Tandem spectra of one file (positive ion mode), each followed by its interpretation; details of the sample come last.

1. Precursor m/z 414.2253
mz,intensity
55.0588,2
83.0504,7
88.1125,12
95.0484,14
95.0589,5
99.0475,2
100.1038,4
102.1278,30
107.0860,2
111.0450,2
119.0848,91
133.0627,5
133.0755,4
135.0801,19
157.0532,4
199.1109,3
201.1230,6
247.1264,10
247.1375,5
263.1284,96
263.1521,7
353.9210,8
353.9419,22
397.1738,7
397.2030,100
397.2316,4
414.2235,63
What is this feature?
Small ions: 135.0801 C9H11O+, 119.0848 C9H11+, 102.1278 C6H16N+, 88.1125 C5H14N+. RT = 1.0 min

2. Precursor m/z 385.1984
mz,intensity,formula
105.0703,6,C8H9+
107.0829,2,
119.0829,3,
133.0637,100,C9H9O+
251.1283,38,C14H19O4+
280.9773,2,
325.1684,3,
385.2012,12,precursor
Which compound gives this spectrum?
C23H29O5+; most likely C23H28O5 as [M+H]+. No structure assigned. Estimated probability 0.85. RT = 0.9 min

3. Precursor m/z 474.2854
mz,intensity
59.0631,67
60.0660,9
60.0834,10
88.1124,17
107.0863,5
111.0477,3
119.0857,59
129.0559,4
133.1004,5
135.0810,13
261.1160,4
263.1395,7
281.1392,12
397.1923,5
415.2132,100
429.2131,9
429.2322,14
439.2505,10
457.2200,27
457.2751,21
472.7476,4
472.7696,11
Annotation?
Losses from the precursor: C3H9N to 415.2132. Small ions: 133.1004 C10H13+, 119.0857 C9H11+, 88.1124 C5H14N+. RT = 0.8 min

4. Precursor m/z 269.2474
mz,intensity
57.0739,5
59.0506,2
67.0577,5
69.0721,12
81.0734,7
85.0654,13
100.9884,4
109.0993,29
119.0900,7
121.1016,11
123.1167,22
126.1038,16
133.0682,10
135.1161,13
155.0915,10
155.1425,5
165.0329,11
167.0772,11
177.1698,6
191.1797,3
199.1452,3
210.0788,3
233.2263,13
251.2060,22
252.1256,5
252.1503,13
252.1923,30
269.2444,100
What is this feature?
Losses from the precursor: 2 H2O to 233.2263. Small ions: 155.1425 C10H19O+, 123.1167 C9H15+, 85.0654 C5H9O+. RT = 1.0 min

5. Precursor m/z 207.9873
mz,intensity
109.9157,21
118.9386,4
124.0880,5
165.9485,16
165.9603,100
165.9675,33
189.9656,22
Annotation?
Reads as inorganic or metal-containing ion. Estimated probability 0.65. RT = 0.4 min

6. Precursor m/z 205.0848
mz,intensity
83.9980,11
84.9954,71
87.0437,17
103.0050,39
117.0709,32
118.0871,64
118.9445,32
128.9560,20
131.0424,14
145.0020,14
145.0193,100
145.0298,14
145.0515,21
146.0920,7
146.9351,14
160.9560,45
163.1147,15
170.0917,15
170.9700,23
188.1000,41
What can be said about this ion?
Small ions: 87.0437 C4H7O2+. RT = 0.2 min

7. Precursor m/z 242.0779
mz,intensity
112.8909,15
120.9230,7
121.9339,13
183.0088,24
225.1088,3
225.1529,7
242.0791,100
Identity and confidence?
Composition C9H17KNO4+; not identified further. Another ion of the same compound would help confirm this. RT = 0.4 min

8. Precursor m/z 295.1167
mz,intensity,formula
86.1004,4,
103.0586,2,
105.0698,20,C8H9+
107.0887,4,
127.0536,5,C10H7+
127.0777,6,
127.0914,5,
133.0640,100,C9H9O+
135.0802,5,C9H11O+
151.0789,12,
151.0869,2,
161.0907,15,
162.0963,16,
165.0513,3,
173.1392,5,
181.0993,3,
204.1100,4,
212.1370,3,
221.1243,4,
222.1198,14,
223.1058,4,
234.9737,3,
235.1651,10,
237.1684,3,
259.1769,3,
277.1047,17,C15H17O5+ (loss of H2O)
277.2117,25,
277.2377,18,
278.1871,9,
295.1182,44,precursor
What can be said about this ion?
C15H19O6+; most likely C15H18O6 as [M+H]+. No structure assigned. Estimated probability 0.78. RT = 0.8 min

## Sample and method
Organism listed for the study: Homo sapiens
Study: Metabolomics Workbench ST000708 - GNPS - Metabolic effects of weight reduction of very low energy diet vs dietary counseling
